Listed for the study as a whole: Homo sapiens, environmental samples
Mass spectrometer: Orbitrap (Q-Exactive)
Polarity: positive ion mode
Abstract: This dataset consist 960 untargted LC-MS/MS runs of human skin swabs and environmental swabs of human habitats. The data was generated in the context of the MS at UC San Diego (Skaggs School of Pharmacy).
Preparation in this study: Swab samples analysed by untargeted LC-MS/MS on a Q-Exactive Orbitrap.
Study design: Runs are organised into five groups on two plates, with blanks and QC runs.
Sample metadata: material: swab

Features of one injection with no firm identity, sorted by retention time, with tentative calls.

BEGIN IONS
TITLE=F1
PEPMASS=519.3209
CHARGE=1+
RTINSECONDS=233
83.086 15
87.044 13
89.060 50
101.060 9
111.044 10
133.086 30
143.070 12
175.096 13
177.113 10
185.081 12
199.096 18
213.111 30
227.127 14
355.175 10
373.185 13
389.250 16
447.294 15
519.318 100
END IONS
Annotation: Low-mass fragments fit 111.044 C6H7O2+, 101.060 C5H9O2+, 89.060 C4H9O2+, 87.044 C4H7O2+, 83.086 C6H11+. Commonly read as 89.060 (polyethylene glycol unit), though other structures fit. No confident formula. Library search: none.

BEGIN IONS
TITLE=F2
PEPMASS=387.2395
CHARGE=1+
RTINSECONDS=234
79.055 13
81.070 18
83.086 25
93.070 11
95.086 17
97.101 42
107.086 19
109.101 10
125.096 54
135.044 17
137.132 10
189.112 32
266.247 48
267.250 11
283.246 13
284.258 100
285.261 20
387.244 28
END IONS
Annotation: Tentative composition C20H35O7+. This scan alone may not settle the call. (p = 0.89).
Annotated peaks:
- 79.055 = C6H7+
- 81.070 = C6H9+
- 83.086 = C6H11+
- 93.070 = C7H9+
- 95.086 = C7H11+
- 97.101 = C7H13+
- 107.086 = C8H11+
- 109.101 = C8H13+
- 125.096 = C8H13O+
- 135.044 = C8H7O2+
- 137.132 = C10H17+
- 189.112 = C9H17O4+

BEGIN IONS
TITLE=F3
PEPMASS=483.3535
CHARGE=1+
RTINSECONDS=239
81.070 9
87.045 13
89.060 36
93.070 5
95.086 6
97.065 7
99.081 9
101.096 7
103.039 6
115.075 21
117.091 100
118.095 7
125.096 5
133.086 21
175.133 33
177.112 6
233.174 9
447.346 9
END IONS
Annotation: [M+H]+ of C24H50O9; best candidate, uncertain: PPG (8), CC(O)COC(C)COC(C)COC(C)COC(C)COC(C)COC(C)COC(C)CO. (p = 0.60).
Ranked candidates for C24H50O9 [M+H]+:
- PPG (8), CC(O)COC(C)COC(C)COC(C)COC(C)COC(C)COC(C)COC(C)CO (0.60)
- OCCCOCCCOCCCOCCCOCCCOCCCOCCCOCCCO (0.03)
- CC(O)COC(C)COC(C)COC(C)COCC(C)OCC(C)OCC(C)OCC(C)O (0.03)
- not listed (0.34)
Annotated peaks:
- 81.070 = C6H9+
- 87.045 = C4H7O2+
- 89.060 = C4H9O2+
- 93.070 = C7H9+
- 95.086 = C7H11+
- 97.065 = C6H9O+
- 99.081 = C6H11O+
- 101.096 = C6H13O+
- 103.039 = C4H7O3+
- 115.075 = C6H11O2+
- 117.091 = C6H13O2+
- 125.096 = C8H13O+
- 175.133 = C9H19O3+
- 233.174 = C12H25O4+

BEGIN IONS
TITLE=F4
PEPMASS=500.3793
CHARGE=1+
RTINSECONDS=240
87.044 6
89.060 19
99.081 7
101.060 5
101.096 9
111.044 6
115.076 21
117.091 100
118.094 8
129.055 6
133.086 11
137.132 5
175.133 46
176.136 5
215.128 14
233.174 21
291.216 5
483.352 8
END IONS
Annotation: [M+NH4]+ of C24H50O9, probably PPG (8), CC(O)COC(C)COC(C)COC(C)COC(C)COC(C)COC(C)COC(C)CO. (p = 0.73).
Ranked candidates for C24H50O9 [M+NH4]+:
- PPG (8), CC(O)COC(C)COC(C)COC(C)COC(C)COC(C)COC(C)COC(C)CO (0.73)
- OCCCOCCCOCCCOCCCOCCCOCCCOCCCOCCCO (0.05)
- CC(O)COC(C)COC(C)COC(C)COCC(C)OCC(C)OCC(C)OCC(C)O (0.04)
- not listed (0.18)
Annotated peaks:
- 87.044 = C4H7O2+
- 89.060 = C4H9O2+
- 99.081 = C6H11O+
- 101.060 = C5H9O2+
- 101.096 = C6H13O+
- 111.044 = C6H7O2+
- 115.076 = C6H11O2+
- 117.091 = C6H13O2+
- 129.055 = C6H9O3+
- 137.132 = C10H17+
- 175.133 = C9H19O3+
- 215.128 = C11H19O4+
- 233.174 = C12H25O4+
- 483.352 = C24H51O9+ loss of NH3

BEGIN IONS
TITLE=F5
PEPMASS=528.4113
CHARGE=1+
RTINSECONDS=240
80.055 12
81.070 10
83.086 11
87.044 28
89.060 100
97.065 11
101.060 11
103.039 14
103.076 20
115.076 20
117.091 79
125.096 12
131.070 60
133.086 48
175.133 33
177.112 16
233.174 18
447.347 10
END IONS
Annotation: Ion C26H58NO9+, likely [M+NH4]+ of C26H54O9; structure open. This scan alone may not settle the call. (p = 0.81).
Ranked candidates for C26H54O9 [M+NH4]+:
- CCOCC(C)OCC(C)OCC(C)OCC(C)OCC(C)OCC(C)OCC(C)OCC(C)O (0.19)
- CCOC(C)COC(C)COC(C)COC(C)COC(C)COC(C)COC(C)COC(C)CO (0.12)
- not listed (0.69)
Annotated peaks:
- 81.070 = C6H9+
- 83.086 = C6H11+
- 87.044 = C4H7O2+
- 89.060 = C4H9O2+
- 97.065 = C6H9O+
- 101.060 = C5H9O2+
- 103.039 = C4H7O3+
- 103.076 = C5H11O2+
- 115.076 = C6H11O2+
- 117.091 = C6H13O2+
- 125.096 = C8H13O+
- 131.070 = C6H11O3+
- 175.133 = C9H19O3+
- 233.174 = C12H25O4+

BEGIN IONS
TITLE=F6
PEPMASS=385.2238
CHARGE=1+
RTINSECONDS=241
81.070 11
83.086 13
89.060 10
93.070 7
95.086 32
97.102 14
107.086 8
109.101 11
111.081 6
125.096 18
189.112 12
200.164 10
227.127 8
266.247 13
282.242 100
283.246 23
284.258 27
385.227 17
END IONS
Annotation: Tentative composition C20H33O7+. Another ion of the same compound would help confirm this. Some main peaks are unassigned, so the spectrum may be mixed.

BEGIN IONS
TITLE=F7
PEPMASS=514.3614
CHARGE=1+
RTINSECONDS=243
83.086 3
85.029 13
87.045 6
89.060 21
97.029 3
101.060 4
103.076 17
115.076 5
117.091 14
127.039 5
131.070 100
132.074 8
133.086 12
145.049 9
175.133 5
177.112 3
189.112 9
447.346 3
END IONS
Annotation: Ion C24H52NO10+, likely [M+NH4]+ of C24H48O10; structure open. This scan alone may not settle the call. (p = 0.86).
Annotated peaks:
- 85.029 = C4H5O2+
- 87.045 = C4H7O2+
- 89.060 = C4H9O2+
- 101.060 = C5H9O2+
- 103.076 = C5H11O2+
- 115.076 = C6H11O2+
- 117.091 = C6H13O2+
- 127.039 = C6H7O3+
- 131.070 = C6H11O3+
- 145.049 = C6H9O4+
- 175.133 = C9H19O3+
- 189.112 = C9H17O4+

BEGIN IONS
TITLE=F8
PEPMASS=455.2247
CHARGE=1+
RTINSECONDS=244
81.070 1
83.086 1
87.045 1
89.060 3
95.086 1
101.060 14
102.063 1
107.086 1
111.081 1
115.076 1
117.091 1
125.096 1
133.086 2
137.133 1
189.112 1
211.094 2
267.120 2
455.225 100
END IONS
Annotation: Tentative composition C21H36NaO9+.
Annotated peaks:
- 81.070 = C6H9+
- 83.086 = C6H11+
- 87.045 = C4H7O2+
- 89.060 = C4H9O2+
- 95.086 = C7H11+
- 101.060 = C5H9O2+
- 107.086 = C8H11+
- 111.081 = C7H11O+
- 115.076 = C6H11O2+
- 117.091 = C6H13O2+
- 125.096 = C8H13O+
- 137.133 = C10H17+
- 189.112 = C9H17O4+
- 211.094 = C9H16NaO4+
- 267.120 = C12H20NaO5+
- 455.225 = C21H36NaO9+ precursor

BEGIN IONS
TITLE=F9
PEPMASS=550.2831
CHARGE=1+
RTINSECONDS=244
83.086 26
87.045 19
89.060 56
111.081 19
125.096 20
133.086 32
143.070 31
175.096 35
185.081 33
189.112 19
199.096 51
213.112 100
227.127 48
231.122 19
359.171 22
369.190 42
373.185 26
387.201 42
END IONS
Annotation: Low-mass fragments fit 111.081 C7H11O+, 89.060 C4H9O2+, 87.045 C4H7O2+, 83.086 C6H11+. Commonly read as 89.060 (polyethylene glycol unit), though other structures fit. Candidate ion formulas, none certain: C25H44NO12+ (100% of fragment height); C29H44NO7S+ (96% of fragment height). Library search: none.

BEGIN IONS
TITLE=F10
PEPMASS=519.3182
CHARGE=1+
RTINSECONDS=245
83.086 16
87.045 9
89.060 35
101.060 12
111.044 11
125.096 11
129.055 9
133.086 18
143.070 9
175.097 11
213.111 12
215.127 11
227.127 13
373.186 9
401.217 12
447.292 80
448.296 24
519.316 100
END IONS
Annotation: Low-mass fragments fit 111.044 C6H7O2+, 101.060 C5H9O2+, 89.060 C4H9O2+, 87.045 C4H7O2+, 83.086 C6H11+. Commonly read as 89.060 (polyethylene glycol unit), though other structures fit. No confident formula. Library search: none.

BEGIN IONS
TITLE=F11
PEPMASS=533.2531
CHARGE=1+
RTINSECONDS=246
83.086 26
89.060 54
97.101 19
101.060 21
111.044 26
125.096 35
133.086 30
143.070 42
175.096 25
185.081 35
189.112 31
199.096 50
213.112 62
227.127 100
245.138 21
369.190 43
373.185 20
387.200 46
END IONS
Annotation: Low-mass fragments fit 111.044 C6H7O2+, 101.060 C5H9O2+, 97.101 C7H13+, 89.060 C4H9O2+, 83.086 C6H11+. Commonly read as 89.060 (polyethylene glycol unit), though other structures fit. Candidate ion formulas, none certain: C20H41N2O14+ (100% of fragment height). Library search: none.

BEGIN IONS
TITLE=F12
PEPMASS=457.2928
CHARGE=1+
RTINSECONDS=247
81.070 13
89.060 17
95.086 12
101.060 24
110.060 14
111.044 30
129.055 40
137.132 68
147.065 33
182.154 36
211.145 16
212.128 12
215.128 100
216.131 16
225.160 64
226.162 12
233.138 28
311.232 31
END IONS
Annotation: Low-mass fragments fit 137.132 C10H17+, 111.044 C6H7O2+, 110.060 C6H8NO+, 101.060 C5H9O2+, 95.086 C7H11+, 89.060 C4H9O2+, 81.070 C6H9+. Commonly read as 89.060 (polyethylene glycol unit), though other structures fit. Candidate ion formulas, none certain: C23H41N2O7+ (93% of fragment height). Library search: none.

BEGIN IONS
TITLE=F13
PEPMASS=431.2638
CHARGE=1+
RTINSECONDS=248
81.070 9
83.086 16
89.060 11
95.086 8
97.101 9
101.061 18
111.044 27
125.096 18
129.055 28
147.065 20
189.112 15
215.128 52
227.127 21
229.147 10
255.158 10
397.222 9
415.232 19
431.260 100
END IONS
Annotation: Candidate ion formulas, none certain: C22H39O8+ (83% of fragment height). Top candidate: [M+H]+ of C22H38O8. Assuming C22H39O8+: main product ions: 415.232 C21H35O8+, 397.222 C21H33O7+, 255.158 C14H23O4+, 227.127 C12H19O4+, 215.128 C11H19O4+, 189.112 C9H17O4+, 147.065 C6H11O4+, 129.055 C6H9O3+, 125.096 C8H13O+, 111.044 C6H7O2+, 97.101 C7H13+, 95.086 C7H11+, 89.060 C4H9O2+, 83.086 C6H11+, 81.070 C6H9+. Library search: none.

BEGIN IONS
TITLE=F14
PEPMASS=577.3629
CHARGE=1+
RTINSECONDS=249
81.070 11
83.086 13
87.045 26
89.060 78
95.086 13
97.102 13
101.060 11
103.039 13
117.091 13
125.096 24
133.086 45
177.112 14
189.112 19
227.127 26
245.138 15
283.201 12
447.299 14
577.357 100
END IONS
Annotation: Low-mass fragments fit 103.039 C4H7O3+, 101.060 C5H9O2+, 97.102 C7H13+, 95.086 C7H11+, 89.060 C4H9O2+, 87.045 C4H7O2+, 83.086 C6H11+, 81.070 C6H9+. Commonly read as 89.060 (polyethylene glycol unit), though other structures fit. No confident formula. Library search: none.

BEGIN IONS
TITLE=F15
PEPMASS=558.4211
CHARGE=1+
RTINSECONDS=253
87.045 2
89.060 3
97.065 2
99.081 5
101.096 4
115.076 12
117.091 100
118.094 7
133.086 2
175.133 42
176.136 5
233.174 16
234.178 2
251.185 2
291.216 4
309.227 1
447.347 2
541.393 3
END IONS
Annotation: [M+NH4]+ of C27H56O10; best candidate, uncertain: PPG (9), CC(O)COC(C)COC(C)COC(C)COC(C)COC(C)COC(C)COC(C)COC(C)CO. Class: Organooxygen compounds. (p = 0.67).
Ranked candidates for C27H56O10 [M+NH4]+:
- PPG (9), CC(O)COC(C)COC(C)COC(C)COC(C)COC(C)COC(C)COC(C)COC(C)CO (0.67)
- not listed (0.33)
Annotated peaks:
- 99.081 = C6H11O+
- 115.076 = C6H11O2+
- 117.091 = C6H13O2+
- 175.133 = C9H19O3+
- 233.174 = C12H25O4+
- 291.216 = C15H31O5+

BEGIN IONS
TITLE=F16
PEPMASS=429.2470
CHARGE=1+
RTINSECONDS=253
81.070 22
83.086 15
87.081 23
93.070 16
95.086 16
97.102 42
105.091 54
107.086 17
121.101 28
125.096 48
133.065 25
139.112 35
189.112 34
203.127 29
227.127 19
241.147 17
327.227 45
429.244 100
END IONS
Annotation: Low-mass fragments fit 121.101 C9H13+, 107.086 C8H11+, 105.091 C5H13O2+, 97.102 C7H13+, 95.086 C7H11+, 93.070 C7H9+, 87.081 C5H11O+, 83.086 C6H11+, 81.070 C6H9+. No confident formula. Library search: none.

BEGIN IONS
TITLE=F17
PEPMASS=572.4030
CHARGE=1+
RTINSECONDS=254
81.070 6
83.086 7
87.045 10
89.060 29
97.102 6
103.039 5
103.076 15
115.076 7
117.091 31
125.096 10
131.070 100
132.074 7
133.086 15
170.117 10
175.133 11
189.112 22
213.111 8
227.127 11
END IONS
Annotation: Tentative composition C27H58NO11+. This scan alone may not settle the call. (p = 0.53).
Ranked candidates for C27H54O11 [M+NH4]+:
- CC(O)COC(C)COC(C)COC(C)COC(C)COC(C)COC(C)COC(C)COC(C)C(=O)O (in silico) (0.09)
- CC(O)COC(C)COC(C)COC(C)C(=O)OC(C)COC(C)COC(C)COC(C)COC(C)CO (0.03)
- not listed (0.88)
Annotated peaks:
- 81.070 = C6H9+
- 83.086 = C6H11+
- 87.045 = C4H7O2+
- 89.060 = C4H9O2+
- 97.102 = C7H13+
- 103.039 = C4H7O3+
- 103.076 = C5H11O2+
- 115.076 = C6H11O2+
- 117.091 = C6H13O2+
- 125.096 = C8H13O+
- 131.070 = C6H11O3+
- 170.117 = C9H16NO2+
- 175.133 = C9H19O3+
- 189.112 = C9H17O4+
- 213.111 = C11H17O4+
- 227.127 = C12H19O4+

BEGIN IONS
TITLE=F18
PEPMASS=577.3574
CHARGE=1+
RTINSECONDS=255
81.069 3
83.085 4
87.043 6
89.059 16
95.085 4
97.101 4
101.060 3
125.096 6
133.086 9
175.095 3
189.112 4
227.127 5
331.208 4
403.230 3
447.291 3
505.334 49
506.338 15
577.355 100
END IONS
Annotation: Low-mass fragments fit 101.060 C5H9O2+, 97.101 C7H13+, 95.085 C7H11+, 89.059 C4H9O2+, 87.043 C4H7O2+, 83.085 C6H11+, 81.069 C6H9+. Commonly read as 89.059 (polyethylene glycol unit), though other structures fit. No confident formula. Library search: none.

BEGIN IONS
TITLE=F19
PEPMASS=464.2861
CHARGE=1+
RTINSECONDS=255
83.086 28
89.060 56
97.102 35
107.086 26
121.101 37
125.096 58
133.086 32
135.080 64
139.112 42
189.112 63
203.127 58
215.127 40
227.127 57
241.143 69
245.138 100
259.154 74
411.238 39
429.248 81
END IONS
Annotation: Tentative composition C22H42NO9+.
Annotated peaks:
- 83.086 = C6H11+
- 89.060 = C4H9O2+
- 97.102 = C7H13+
- 107.086 = C8H11+
- 121.101 = C9H13+
- 125.096 = C8H13O+
- 135.080 = C9H11O+
- 139.112 = C9H15O+
- 189.112 = C9H17O4+
- 203.127 = C10H19O4+
- 215.127 = C11H19O4+
- 227.127 = C12H19O4+
- 241.143 = C13H21O4+
- 245.138 = C12H21O5+
- 259.154 = C13H23O5+
- 411.238 = C22H35O7+ loss of 2 H2O + NH3
- 429.248 = C22H37O8+ loss of H2O + NH3

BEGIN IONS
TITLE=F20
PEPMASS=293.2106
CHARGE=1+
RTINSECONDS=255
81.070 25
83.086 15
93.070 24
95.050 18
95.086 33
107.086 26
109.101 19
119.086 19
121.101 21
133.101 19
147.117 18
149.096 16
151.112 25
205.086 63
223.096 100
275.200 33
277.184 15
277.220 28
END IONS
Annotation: Ion C18H29O3+, likely [M+H]+ of C18H28O3; structure open. (p = 0.94).
Annotated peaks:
- 81.070 = C6H9+
- 83.086 = C6H11+
- 93.070 = C7H9+
- 95.050 = C6H7O+
- 95.086 = C7H11+
- 107.086 = C8H11+
- 109.101 = C8H13+
- 119.086 = C9H11+
- 121.101 = C9H13+
- 147.117 = C11H15+
- 149.096 = C10H13O+
- 151.112 = C10H15O+
- 275.200 = C18H27O2+ loss of H2O

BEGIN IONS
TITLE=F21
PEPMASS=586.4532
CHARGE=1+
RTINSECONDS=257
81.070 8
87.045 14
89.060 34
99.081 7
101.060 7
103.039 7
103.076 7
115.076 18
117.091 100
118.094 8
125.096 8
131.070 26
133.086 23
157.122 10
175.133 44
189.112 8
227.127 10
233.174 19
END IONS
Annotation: Ion C29H64NO10+, likely [M+NH4]+ of C29H60O10; structure open. Class: Organooxygen compounds. This scan alone may not settle the call. (p = 0.80).
Ranked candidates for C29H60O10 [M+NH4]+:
- CCOCC(C)OCC(C)OCC(C)OCC(C)OCC(C)OCC(C)OCC(C)OCC(C)OCC(C)O (0.28)
- CCOC(C)COC(C)COC(C)COC(C)COC(C)COC(C)COC(C)COC(C)COC(C)CO (0.22)
- not listed (0.50)
Annotated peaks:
- 81.070 = C6H9+
- 87.045 = C4H7O2+
- 89.060 = C4H9O2+
- 99.081 = C6H11O+
- 101.060 = C5H9O2+
- 103.039 = C4H7O3+
- 103.076 = C5H11O2+
- 115.076 = C6H11O2+
- 117.091 = C6H13O2+
- 125.096 = C8H13O+
- 131.070 = C6H11O3+
- 157.122 = C9H17O2+
- 175.133 = C9H19O3+
- 189.112 = C9H17O4+
- 227.127 = C12H19O4+
- 233.174 = C12H25O4+

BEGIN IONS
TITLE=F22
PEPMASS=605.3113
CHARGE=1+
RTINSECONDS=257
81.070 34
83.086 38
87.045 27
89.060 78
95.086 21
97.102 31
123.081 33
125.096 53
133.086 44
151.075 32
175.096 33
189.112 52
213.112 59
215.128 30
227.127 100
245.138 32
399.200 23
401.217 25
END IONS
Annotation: Candidate ion formulas, none certain: C36H45O8+ (100% of fragment height). Top candidate: [M+H]+ of C36H44O8. Assuming C36H45O8+: fragments: 401.217 C20H33O8+, 399.200 C20H31O8+, 245.138 C12H21O5+, 227.127 C12H19O4+, 215.128 C11H19O4+, 213.112 C11H17O4+, 189.112 C9H17O4+, 175.096 C8H15O4+, 151.075 C9H11O2+, 125.096 C8H13O+, 123.081 C8H11O+, 97.102 C7H13+, 95.086 C7H11+, 87.045 C4H7O2+, 83.086 C6H11+, 81.070 C6H9+. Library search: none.

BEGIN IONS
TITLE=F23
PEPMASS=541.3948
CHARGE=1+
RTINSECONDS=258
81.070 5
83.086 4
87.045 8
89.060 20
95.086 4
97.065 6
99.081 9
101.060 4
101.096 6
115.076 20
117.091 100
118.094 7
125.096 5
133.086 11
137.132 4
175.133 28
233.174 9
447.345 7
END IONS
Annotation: Tentatively PPG (9), CC(O)COC(C)COC(C)COC(C)COC(C)COC(C)COC(C)COC(C)COC(C)CO or a related isomer (C27H56O10, [M+H]+). (p = 0.66).
Ranked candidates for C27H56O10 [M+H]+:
- PPG (9), CC(O)COC(C)COC(C)COC(C)COC(C)COC(C)COC(C)COC(C)COC(C)CO (0.33)
- not listed (0.67)
Annotated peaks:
- 81.070 = C6H9+
- 83.086 = C6H11+
- 87.045 = C4H7O2+
- 89.060 = C4H9O2+
- 97.065 = C6H9O+
- 99.081 = C6H11O+
- 101.096 = C6H13O+
- 115.076 = C6H11O2+
- 117.091 = C6H13O2+
- 125.096 = C8H13O+
- 137.132 = C10H17+
- 175.133 = C9H19O3+
- 233.174 = C12H25O4+

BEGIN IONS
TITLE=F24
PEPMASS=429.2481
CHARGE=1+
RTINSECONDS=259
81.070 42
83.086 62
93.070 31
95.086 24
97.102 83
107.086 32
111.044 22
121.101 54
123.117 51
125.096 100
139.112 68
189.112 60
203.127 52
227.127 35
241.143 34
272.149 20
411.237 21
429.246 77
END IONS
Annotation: Losses from the precursor: H2O to 411.237. Candidate ion formulas, none certain: C22H37O8+ (96% of fragment height); C23H33N4O4+ (100% of fragment height). Assuming C22H37O8+: assigned ions: 411.237 C22H35O7+, 241.143 C13H21O4+, 227.127 C12H19O4+, 203.127 C10H19O4+, 189.112 C9H17O4+, 139.112 C9H15O+, 125.096 C8H13O+, 123.117 C9H15+, 121.101 C9H13+, 111.044 C6H7O2+, 107.086 C8H11+, 97.102 C7H13+, 95.086 C7H11+, 93.070 C7H9+, 83.086 C6H11+, 81.070 C6H9+. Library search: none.

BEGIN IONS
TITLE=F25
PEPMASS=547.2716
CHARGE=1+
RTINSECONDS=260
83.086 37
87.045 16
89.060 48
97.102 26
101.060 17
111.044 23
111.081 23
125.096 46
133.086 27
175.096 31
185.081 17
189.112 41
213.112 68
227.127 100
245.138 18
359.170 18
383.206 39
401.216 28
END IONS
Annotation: Tentative composition C26H43O12+. This scan alone may not settle the call. (p = 0.66).
Ranked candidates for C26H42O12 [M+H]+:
- O=C(O)CCCCC(=O)OCCCCOC(=O)CCCCC(=O)OCCCCOC(=O)CCCCC(=O)O (in silico) (0.10)
- not listed (0.90)
Annotated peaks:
- 83.086 = C6H11+
- 87.045 = C4H7O2+
- 89.060 = C4H9O2+
- 97.102 = C7H13+
- 101.060 = C5H9O2+
- 111.044 = C6H7O2+
- 111.081 = C7H11O+
- 125.096 = C8H13O+
- 175.096 = C8H15O4+
- 185.081 = C9H13O4+
- 189.112 = C9H17O4+
- 213.112 = C11H17O4+
- 227.127 = C12H19O4+
- 245.138 = C12H21O5+
- 359.170 = C17H27O8+
- 383.206 = C20H31O7+
- 401.216 = C20H33O8+
